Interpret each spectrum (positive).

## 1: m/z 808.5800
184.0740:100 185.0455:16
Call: Tentatively the lipid PC 38:6 (C46H80NO8P, [M+H]+). The selected precursor is its M+2 isotope peak. Estimated probability 0.53. Eluted at 18.3 min.

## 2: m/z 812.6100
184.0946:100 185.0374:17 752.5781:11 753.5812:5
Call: Best ion formula, uncertain: C46H85NO8P+. The selected precursor is its M+2 isotope peak. Eluted at 20.0 min.

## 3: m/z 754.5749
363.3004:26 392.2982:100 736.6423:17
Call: Composition C43H81NO7P+; not identified further. Eluted at 22.6 min.

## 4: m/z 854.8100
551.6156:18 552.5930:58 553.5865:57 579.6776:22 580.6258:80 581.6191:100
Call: Best ion formula, uncertain: C53H106NO6+. The selected precursor is its M+2 isotope peak. Eluted at 28.8 min.

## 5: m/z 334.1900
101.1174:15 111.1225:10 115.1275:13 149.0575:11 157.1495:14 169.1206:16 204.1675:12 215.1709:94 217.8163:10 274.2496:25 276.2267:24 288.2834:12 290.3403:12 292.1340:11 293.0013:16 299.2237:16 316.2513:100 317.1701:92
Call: Unassigned. Eluted at 29.8 min.

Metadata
MS platform: LTQ Velos ETD
Study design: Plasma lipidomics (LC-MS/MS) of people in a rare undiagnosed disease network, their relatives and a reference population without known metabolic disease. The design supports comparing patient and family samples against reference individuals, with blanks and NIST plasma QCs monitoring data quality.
Method: LC-MS/MS lipidomics positive mode
Run type: pooled QC
Study: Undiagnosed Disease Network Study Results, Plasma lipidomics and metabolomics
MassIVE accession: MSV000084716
